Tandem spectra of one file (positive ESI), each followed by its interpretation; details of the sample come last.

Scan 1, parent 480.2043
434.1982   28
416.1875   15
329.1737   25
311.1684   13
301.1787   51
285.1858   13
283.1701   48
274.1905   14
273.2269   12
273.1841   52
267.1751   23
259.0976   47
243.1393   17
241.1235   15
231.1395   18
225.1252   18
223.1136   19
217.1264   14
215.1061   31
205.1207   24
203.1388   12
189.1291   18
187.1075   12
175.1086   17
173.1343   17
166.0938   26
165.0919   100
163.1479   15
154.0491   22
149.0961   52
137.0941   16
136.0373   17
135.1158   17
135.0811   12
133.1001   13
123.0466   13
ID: Neutral losses: CH2O2 to 434.1982, CH2O2 + H2O to 416.1875. Small ions: 165.0919 C10H13O2+, 163.1479 C12H19+, 135.0811 C9H11O+. tR 492 s.

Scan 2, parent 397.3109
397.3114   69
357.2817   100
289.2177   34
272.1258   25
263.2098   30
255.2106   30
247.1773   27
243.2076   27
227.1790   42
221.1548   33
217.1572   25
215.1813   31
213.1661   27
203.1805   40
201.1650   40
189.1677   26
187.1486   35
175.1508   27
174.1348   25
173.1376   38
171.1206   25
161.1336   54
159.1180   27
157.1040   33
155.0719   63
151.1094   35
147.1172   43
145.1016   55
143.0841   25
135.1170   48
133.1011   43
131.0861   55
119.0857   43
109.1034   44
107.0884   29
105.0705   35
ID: C27H41O2+; most likely C27H44O4 as [M+H-2H2O]+. No structure assigned. tR 511 s.

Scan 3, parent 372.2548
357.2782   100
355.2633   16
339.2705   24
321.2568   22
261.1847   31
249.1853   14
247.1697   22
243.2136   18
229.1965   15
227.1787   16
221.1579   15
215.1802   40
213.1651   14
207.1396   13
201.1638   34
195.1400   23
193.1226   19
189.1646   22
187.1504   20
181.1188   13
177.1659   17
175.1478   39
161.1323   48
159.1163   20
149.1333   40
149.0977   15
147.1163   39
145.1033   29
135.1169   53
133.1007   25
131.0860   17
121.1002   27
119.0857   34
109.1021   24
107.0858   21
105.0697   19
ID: Small ions: 161.1323 C12H17+, 159.1163 C12H15+, 149.1333 C11H17+, 147.1163 C11H15+, 135.1169 C10H15+, 133.1007 C10H13+, 131.0860 C10H11+, 119.0857 C9H11+, 109.1021 C8H13+, 107.0858 C8H11+, 105.0697 C8H9+. tR 516 s.

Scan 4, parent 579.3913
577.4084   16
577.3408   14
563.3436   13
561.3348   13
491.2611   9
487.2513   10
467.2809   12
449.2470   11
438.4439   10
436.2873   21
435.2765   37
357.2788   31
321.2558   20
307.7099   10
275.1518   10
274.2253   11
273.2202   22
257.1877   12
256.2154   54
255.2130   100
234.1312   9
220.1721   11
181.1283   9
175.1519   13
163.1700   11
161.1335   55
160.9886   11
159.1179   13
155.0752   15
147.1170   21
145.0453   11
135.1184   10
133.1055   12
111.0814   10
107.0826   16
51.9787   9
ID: The ion is C33H55O8+. tR 516 s.

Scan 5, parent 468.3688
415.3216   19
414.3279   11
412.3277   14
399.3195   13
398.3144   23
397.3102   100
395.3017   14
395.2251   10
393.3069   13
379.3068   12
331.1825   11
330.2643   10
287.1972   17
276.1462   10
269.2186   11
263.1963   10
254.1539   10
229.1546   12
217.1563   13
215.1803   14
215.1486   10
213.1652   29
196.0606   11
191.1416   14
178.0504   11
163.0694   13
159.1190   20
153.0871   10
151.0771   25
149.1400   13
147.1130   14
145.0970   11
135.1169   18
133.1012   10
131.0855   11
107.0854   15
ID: C27H50NO5+; most likely C27H46O5 as [M+NH4]+. No structure assigned. tR 520 s.

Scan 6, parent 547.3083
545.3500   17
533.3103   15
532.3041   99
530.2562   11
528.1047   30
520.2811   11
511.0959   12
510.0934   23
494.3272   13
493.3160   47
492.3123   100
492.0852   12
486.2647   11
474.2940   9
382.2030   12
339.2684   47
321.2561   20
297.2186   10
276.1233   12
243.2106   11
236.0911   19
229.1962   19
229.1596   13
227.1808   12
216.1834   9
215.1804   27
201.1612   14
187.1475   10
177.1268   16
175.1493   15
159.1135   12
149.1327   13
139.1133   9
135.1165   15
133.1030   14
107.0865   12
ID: Small ions: 149.1327 C11H17+, 135.1165 C10H15+, 107.0865 C8H11+. tR 530 s.

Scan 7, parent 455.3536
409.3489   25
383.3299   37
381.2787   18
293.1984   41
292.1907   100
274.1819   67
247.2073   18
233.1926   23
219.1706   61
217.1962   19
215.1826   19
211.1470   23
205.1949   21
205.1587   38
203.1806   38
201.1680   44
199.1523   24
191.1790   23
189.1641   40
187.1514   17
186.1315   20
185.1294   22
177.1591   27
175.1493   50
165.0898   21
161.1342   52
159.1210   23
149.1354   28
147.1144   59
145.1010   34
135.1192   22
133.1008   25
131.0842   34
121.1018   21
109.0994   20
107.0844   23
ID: The ion is C30H47O3+. Some main peaks are unassigned, so the spectrum may be mixed. tR 532 s.

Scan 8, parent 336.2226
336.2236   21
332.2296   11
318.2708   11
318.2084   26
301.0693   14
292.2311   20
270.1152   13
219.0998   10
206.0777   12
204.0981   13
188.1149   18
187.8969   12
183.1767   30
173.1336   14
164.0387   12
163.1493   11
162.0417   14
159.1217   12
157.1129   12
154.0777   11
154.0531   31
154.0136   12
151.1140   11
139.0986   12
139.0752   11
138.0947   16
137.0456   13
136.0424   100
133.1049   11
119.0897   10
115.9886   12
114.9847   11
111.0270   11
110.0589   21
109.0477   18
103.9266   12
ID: Neutral losses: CO2 to 292.2311. tR 603 s.

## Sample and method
Source: Homo sapiens
Instrument: maXis
Study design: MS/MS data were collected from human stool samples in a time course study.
Method: maXis instrument, MS/MS
Material: stool
Data set: Human Stool Study from Human Stool
